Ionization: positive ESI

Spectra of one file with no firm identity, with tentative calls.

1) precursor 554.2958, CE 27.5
strong (>30%): 83.0496 [C5H7O+] 91.0548 [C7H7+] 95.0496 [C6H7O+] 105.0703 [C8H9+] 109.0651 [C7H9O+] 117.0700 [C9H9+] 129.0700 [C10H9+] 131.0855 [C10H11+] 135.0801 [C9H11O+] 143.0855 [C11H11+] 145.0648 [C10H9O+] 159.0804 [C11H11O+] 161.0597 [C10H9O2+] 163.0752 [C10H11O2+] 187.0750 [C12H11O2+] 199.1116 [C14H15O+] 217.1223 [C14H17O2+] 245.1171 [C15H17O3+] 263.1274 [C15H19O4+]
medium (5-30%): 79.0549 [C6H7+] 93.0703 [C7H9+] 107.0495 [C7H7O+] 115.0544 [C9H7+] 119.0860 [C9H11+] 121.0650 [C8H9O+] 128.0622 [C10H8+•] 141.0697 [C11H9+] 142.0778 [C11H10+•] 147.0800 [C10H11O+] 157.1009 [C12H13+] 161.0961 [C11H13O+] 171.1165 [C13H15+] 173.0962 [C12H13O+] 181.1011 [C14H13+] 185.0959 [C13H13O+] 227.1063 [C15H15O2+]
ID: Tentative composition C28H44NO10+.

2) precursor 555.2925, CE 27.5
strong (>30%): 355.1874 [C20H28NaO4+]
medium (5-30%): 223.0939 [C10H16NaO4+]
weak (<5%): 55.0551 67.0549 79.0548 81.0704 83.0496 91.0547 93.0704 95.0496 95.0858 105.0701 107.0857 117.0700 119.0857 123.0417 131.0855 135.0801 145.1010 155.0859 157.1014 159.1169 255.1358 356.1902
ID: Tentative composition C30H44NaO8+.

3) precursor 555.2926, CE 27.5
strong (>30%): 555.2916 [C30H44NaO8+ (precursor)]
weak (<5%): 55.0550 [C4H7+] 67.0548 [C5H7+] 81.0707 [C6H9+] 91.0545 [C7H7+] 105.0702 [C8H9+] 114.8589 131.0845 185.9412 396.4639
ID: Tentative composition C30H44NaO8+.

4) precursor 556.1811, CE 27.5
strong (>30%): 137.0597 [C8H9O2+] 138.0549 [C7H8NO2+] 163.0389 [C9H7O3+] 165.0546 [C9H9O3+] 180.0654 [C9H10NO3+] 197.0806 [C10H13O4+]
medium (5-30%): 91.0546 [C7H7+] 110.0603 [C6H8NO+] 119.0496 [C8H7O+] 123.0442 [C7H7O2+] 134.0601 [C8H8NO+] 135.0441 [C8H7O2+] 145.0282 [C9H5O2+] 152.0710 [C8H10NO2+] 178.0501 [C9H8NO3+] 492.1312 [C26H22NO9+ (loss of C2H8O2)]
weak (<5%): 65.0393 70.0660 71.0321 79.0547 89.0393 93.0341 105.0186 107.0495 109.0652 111.0447 117.0340 135.0677 137.0238 162.0548 182.0573 266.0814 [C16H12NO3+] 284.0920 [C16H14NO4+] 294.0769 312.0856 360.1075
ID: Tentative composition C28H30NO11+.

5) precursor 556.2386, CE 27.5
strong (>30%): 103.0546 [C8H7+] 119.0494 [C8H7O+] 131.0492 [C9H7O+] 137.0596 [C8H9O2+] 161.0597 [C10H9O2+] 163.0753 [C10H11O2+]
medium (5-30%): 85.0289 [C4H5O2+] 91.0548 [C7H7+] 105.0338 [C7H5O+] 105.0702 [C8H9+] 109.0651 [C7H9O+] 133.0286 [C8H5O2+] 133.0648 [C9H9O+] 147.0440 [C9H7O2+] 149.0598 [C9H9O2+] 151.0753 [C9H11O2+] 175.0753 [C11H11O2+] 179.0703 [C10H11O3+] 187.0753 [C12H11O2+] 205.0855 [C12H13O3+] 291.1010 [C19H15O3+] 309.1125 311.1270 323.1280 329.1378 [C19H21O5+] 341.1378
weak (<5%): 79.0548 121.0650 123.0809 162.0676 189.0910 [C12H13O2+] 193.0857 217.0864 219.0796 235.0965 [C13H15O4+] 279.1013 [C18H15O3+]
ID: [M+NH4]+ of C26H34O12; a weak lead is COc1cc(C(OC2OC(CO)C(O)C(O)C2O)C(CO)Oc2ccc(C=CCO)cc2OC)ccc1O or something close to it.
Structure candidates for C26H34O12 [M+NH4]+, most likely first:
- Citrusin A, COc1cc(C=CCO)ccc1OC(CO)C(O)c1ccc(OC2OC(CO)C(O)C(O)C2O)c(OC)c1 0.30
- COc1ccc(C(OC2OC(CO)C(O)C(O)C2O)C(CO)Oc2ccc(C=CCO)cc2OC)cc1O 0.13
- COc1cc(C(OC2OC(CO)C(O)C(O)C2O)C(CO)Oc2ccc(C=CCO)cc2OC)ccc1O 0.11
- COc1cc(C(O)C(CO)Oc2ccc(C=CCOC3OC(CO)C(O)C(O)C3O)cc2OC)ccc1O 0.07
- COc1cc(C(O)C(COC2OC(CO)C(O)C(O)C2O)Oc2ccc(C=CCO)cc2OC)ccc1O 0.07
- other 0.32

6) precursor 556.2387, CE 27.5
strong (>30%): 91.0547 [C7H7+] 103.0546 [C8H7+] 119.0492 [C8H7O+] 131.0491 [C9H7O+] 137.0596 [C8H9O2+] 161.0596 [C10H9O2+] 163.0752 [C10H11O2+]
medium (5-30%): 79.0549 [C6H7+] 85.0290 [C4H5O2+] 105.0339 [C7H5O+] 105.0702 [C8H9+] 109.0652 [C7H9O+] 115.0544 [C9H7+] 121.0651 [C8H9O+] 122.0363 133.0286 [C8H5O2+] 133.0647 [C9H9O+] 147.0441 [C9H7O2+] 151.0752 [C9H11O2+] 162.0667 163.0391 [C9H7O3+] 175.0751 [C11H11O2+] 179.0703 [C10H11O3+] 187.0751 [C12H11O2+] 205.0852 [C12H13O3+] 251.1065 [C17H15O2+] 279.1016 [C18H15O3+] 309.1109 311.1270 341.1372
weak (<5%): 107.0494 [C7H7O+] 149.0598 [C9H9O2+] 159.0806 [C11H11O+] 193.0857 [C11H13O3+] 219.0799 [C16H11O+] 291.1005
ID: [M+NH4]+ of C26H34O12; a weak lead is COc1cc(C(OC2OC(CO)C(O)C(O)C2O)C(CO)Oc2ccc(C=CCO)cc2OC)ccc1O or something close to it.
Structure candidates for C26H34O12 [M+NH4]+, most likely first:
- Citrusin A, COc1cc(C=CCO)ccc1OC(CO)C(O)c1ccc(OC2OC(CO)C(O)C(O)C2O)c(OC)c1 0.30
- COc1ccc(C(OC2OC(CO)C(O)C(O)C2O)C(CO)Oc2ccc(C=CCO)cc2OC)cc1O 0.13
- COc1cc(C(OC2OC(CO)C(O)C(O)C2O)C(CO)Oc2ccc(C=CCO)cc2OC)ccc1O 0.11
- COc1cc(C(O)C(CO)Oc2ccc(C=CCOC3OC(CO)C(O)C(O)C3O)cc2OC)ccc1O 0.07
- COc1cc(C(O)C(COC2OC(CO)C(O)C(O)C2O)Oc2ccc(C=CCO)cc2OC)ccc1O 0.07
- other 0.32

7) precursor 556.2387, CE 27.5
strong (>30%): 91.0547 [C7H7+] 103.0545 [C8H7+] 111.0443 [C6H7O2+] 119.0493 [C8H7O+] 131.0491 [C9H7O+] 135.0441 [C8H7O2+] 137.0596 [C8H9O2+] 139.0388 [C7H7O3+] 161.0597 [C10H9O2+] 163.0389 [C9H7O3+] 163.0752 [C10H11O2+] 181.0494 [C9H9O4+] 223.0752 [C15H11O2+] 239.0702 [C15H11O3+] 249.0545 [C16H9O3+] 251.0701 [C16H11O3+] 295.0597 [C17H11O5+] 341.0659
medium (5-30%): 93.0340 [C6H5O+] 105.0701 [C8H9+] 107.0495 [C7H7O+] 133.0649 [C9H9O+] 137.0233 [C7H5O3+] 147.0438 [C9H7O2+] 151.0748 [C9H11O2+] 175.0752 [C11H11O2+] 179.0700 [C10H11O3+] 187.0389 [C11H7O3+] 187.0755 [C12H11O2+] 197.0594 [C13H9O2+] 205.0647 [C15H9O+] 221.0597 [C15H9O2+] 233.0594 [C16H9O2+] 253.0494 [C15H9O4+] 279.0651 [C17H11O4+] 311.1277
ID: [M+NH4]+ of C26H34O12; a weak lead is COc1cc(C(OC2OC(CO)C(O)C(O)C2O)C(CO)Oc2ccc(C=CCO)cc2OC)ccc1O or something close to it.
Structure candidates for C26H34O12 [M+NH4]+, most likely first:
- COc1ccc(C(OC2OC(CO)C(O)C(O)C2O)C(CO)Oc2ccc(C=CCO)cc2OC)cc1O 0.20
- Citrusin A, COc1cc(C=CCO)ccc1OC(CO)C(O)c1ccc(OC2OC(CO)C(O)C(O)C2O)c(OC)c1 0.15
- COc1cc(C(OC2OC(CO)C(O)C(O)C2O)C(CO)Oc2ccc(C=CCO)cc2OC)ccc1O 0.07
- COc1ccc(C=CCO)cc1OC(CO)C(O)c1ccc(OC2OC(CO)C(O)C(O)C2O)c(OC)c1 0.06
- COc1cc(C(O)C(COC2OC(CO)C(O)C(O)C2O)Oc2ccc(C=CCO)cc2OC)ccc1O 0.04
- other 0.48

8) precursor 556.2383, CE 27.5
strong (>30%): 137.0595 [C8H9O2+] 163.0389 [C9H7O3+]
medium (5-30%): 89.0390 [C7H5+] 111.0442 [C6H7O2+] 117.0337 [C8H5O+] 131.0493 [C9H7O+] 135.0440 [C8H7O2+] 137.0237 [C7H5O3+] 139.0390 [C7H7O3+] 145.0283 [C9H5O2+] 181.0492 [C9H9O4+] 187.0387 [C11H7O3+] 187.0748 [C12H11O2+] 189.0914 [C12H13O2+] 217.0851 223.0748 [C15H11O2+] 239.0704 [C15H11O3+] 249.0544 [C16H9O3+] 251.0704 [C16H11O3+] 279.0654 [C17H11O4+] 291.1012 [C19H15O3+] 295.0602 [C17H11O5+] 311.1272 323.1282 341.0648 341.1366
weak (<5%): 85.0287 93.0338 107.0494 109.0286 147.0438 [C9H7O2+] 175.0744 193.0644 205.0656 [C15H9O+] 221.0595 325.0923 [C15H17O8+]
ID: C26H38NO12+; most likely C26H34O12 as [M+NH4]+. No structure assigned.

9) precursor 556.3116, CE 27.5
strong (>30%): 91.0547 [C7H7+] 95.0496 [C6H7O+] 105.0704 [C8H9+] 117.0700 [C9H9+] 128.0625 [C10H8+•] 129.0698 [C10H9+] 131.0858 [C10H11+] 133.1011 [C10H13+] 143.0855 [C11H11+] 147.0806 [C10H11O+] 161.0960 [C11H13O+] 189.0910 [C12H13O2+]
medium (5-30%): 67.0550 [C5H7+] 79.0550 [C6H7+] 93.0705 [C7H9+] 103.0545 [C8H7+] 104.1073 107.0859 [C8H11+] 119.0854 [C9H11+] 121.0649 [C8H9O+] 131.0493 [C9H7O+] 133.0649 [C9H9O+] 135.0807 [C9H11O+] 145.0648 [C10H9O+] 145.1011 [C11H13+] 149.0596 [C9H9O2+] 157.1010 [C12H13+] 159.1169 [C12H15+] 171.0803 [C12H11O+] 175.1120 [C12H15O+] 187.1120 [C13H15O+] 201.1272 [C14H17O+] 207.1019 [C12H15O3+] 229.1222 [C15H17O2+] 247.1332 [C15H19O3+] 497.2242
ID: C28H46NO10+; most likely C28H42O10 as [M+NH4]+. No structure assigned.

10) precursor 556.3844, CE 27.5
strong (>30%): 105.0701 [C8H9+] 119.0857 [C9H11+] 133.1011 [C10H13+] 147.1167 [C11H15+] 203.1793 [C15H23+]
medium (5-30%): 55.0550 [C4H7+] 57.0706 [C4H9+] 67.0549 [C5H7+] 69.0707 [C5H9+] 79.0548 [C6H7+] 81.0705 [C6H9+] 83.0498 [C5H7O+] 89.0602 91.0546 [C7H7+] 93.0703 [C7H9+] 95.0861 [C7H11+] 101.0600 [C5H9O2+] 107.0858 [C8H11+] 109.1016 [C8H13+] 121.1013 [C9H13+] 123.1170 [C9H15+] 131.0854 [C10H11+] 133.0860 145.1009 [C11H13+] 159.1175 [C12H15+] 161.1325 [C12H17+] 177.1121 201.1115 [C10H17O4+] 201.1631 [C15H21+] 283.2640 [C18H35O2+] 371.2270
weak (<5%): 57.0343 [C3H5O+] 59.0498 85.1019 [C6H13+] 117.0698 [C9H9+] 204.1828
ID: C30H54NO8+; most likely C30H50O8 as [M+NH4]+. No structure assigned.

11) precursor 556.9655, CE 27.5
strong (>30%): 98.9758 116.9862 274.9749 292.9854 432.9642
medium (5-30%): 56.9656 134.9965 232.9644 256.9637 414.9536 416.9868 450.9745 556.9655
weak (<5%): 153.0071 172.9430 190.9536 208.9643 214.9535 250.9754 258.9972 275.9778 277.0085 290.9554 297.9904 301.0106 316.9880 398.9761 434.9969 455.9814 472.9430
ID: Likely inorganic or metal-containing ion.

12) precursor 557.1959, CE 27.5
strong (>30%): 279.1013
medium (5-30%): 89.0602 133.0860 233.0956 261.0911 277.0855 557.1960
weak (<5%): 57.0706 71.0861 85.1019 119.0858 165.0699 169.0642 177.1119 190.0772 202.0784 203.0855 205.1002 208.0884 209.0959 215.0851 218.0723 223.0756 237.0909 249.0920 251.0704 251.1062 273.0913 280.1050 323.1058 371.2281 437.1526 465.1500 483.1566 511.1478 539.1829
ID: The ion at 279.1013 would be the monomer if this is a proton-bound dimer. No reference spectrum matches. Candidate ion formulas, none certain: C28H33N2O8S+ (88% of fragment height). Low-mass fragments fit 133.0860 C6H13O3+, 89.0602 C4H9O2+.

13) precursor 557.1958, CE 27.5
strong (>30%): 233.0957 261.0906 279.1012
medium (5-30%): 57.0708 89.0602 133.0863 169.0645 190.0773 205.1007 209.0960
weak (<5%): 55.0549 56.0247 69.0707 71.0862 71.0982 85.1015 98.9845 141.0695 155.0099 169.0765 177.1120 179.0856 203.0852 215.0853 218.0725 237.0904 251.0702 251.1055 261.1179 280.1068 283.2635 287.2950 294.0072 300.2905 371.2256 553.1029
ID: The ion at 279.1012 would be the monomer if this is a proton-bound dimer. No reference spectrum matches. Formula: undetermined. Low-mass fragments fit 133.0863 C6H13O3+, 89.0602 C4H9O2+.

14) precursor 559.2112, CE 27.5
strong (>30%): 279.1012 [C18H15O3+] 559.2097 [C36H31O6+ (precursor)]
medium (5-30%): 169.0645 [C12H9O+] 233.0955 [C17H13O+] 261.0912 [C18H13O2+] 277.0862 [C18H13O3+] 292.1081 485.1739 [C33H25O4+ (loss of C3H6O2)] 513.2017 531.1829 541.1971
weak (<5%): 82.9448 83.0498 [C5H7O+] 115.1508 183.0780 202.1671 204.0932 205.1006 [C16H13+] 209.0959 [C15H13O+] 235.0752 [C16H11O2+] 237.0914 [C16H13O2+] 249.0915 [C17H13O2+] 255.1015 [C16H15O3+] 263.1064 [C18H15O2+] 265.1233 [C18H17O2+] 281.1171 [C18H17O3+] 345.1241 468.1710
ID: Tentative composition C36H31O6+.

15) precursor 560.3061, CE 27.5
strong (>30%): 91.0547 [C7H7+] 93.0704 [C7H9+] 95.0496 [C6H7O+] 97.0653 [C6H9O+] 103.0545 [C8H7+] 105.0702 [C8H9+] 117.0699 [C9H9+] 119.0496 [C8H7O+] 119.0856 [C9H11+] 121.0650 [C8H9O+] 128.0622 [C10H8+•] 131.0492 [C9H7O+] 131.0856 [C10H11+] 133.0648 [C9H9O+] 133.1012 [C10H13+] 143.0856 [C11H11+] 145.0645 [C10H9O+] 145.1012 [C11H13+] 147.0440 [C9H7O2+] 147.0805 [C10H11O+] 161.0959 [C11H13O+] 171.0804 [C12H11O+] 183.1170 [C14H15+] 189.0909 [C12H13O2+] 201.1271 [C14H17O+] 229.1223 [C15H17O2+] 247.1331 [C15H19O3+] 528.1731
medium (5-30%): 85.0655 [C5H9O+] 107.0859 [C8H11+] 159.0804 [C11H11O+] 159.1169 [C12H15+] 173.0966 [C12H13O+] 187.1120 [C13H15O+] 207.1019 [C12H15O3+] 211.1118 [C15H15O+]
ID: C27H46NO11+; most likely C27H42O11 as [M+NH4]+. No structure assigned.

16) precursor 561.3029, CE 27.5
strong (>30%): 283.1148 [C10H15N6O4+] 561.3036 [C27H41N6O7+ (precursor)]
medium (5-30%): 91.0547 [C7H7+] 105.0702 [C8H9+] 119.0856 [C9H11+] 159.1169 [C12H15+] 161.1323 [C12H17+] 183.0627 301.1767
weak (<5%): 55.0550 67.0550 69.0706 79.0549 81.0706 85.0653 93.0705 [C7H9+] 95.0860 107.0858 117.0698 [C9H9+] 121.1013 129.9376 131.0858 133.1014 145.1012 [C11H13+] 201.1633 223.0940 235.1125 241.1573 262.7097 263.1061 265.1227 279.1019 280.1095 281.1166 284.1196 324.7360
ID: Tentative composition C27H41N6O7+. This spectrum alone may not be enough to confirm it.
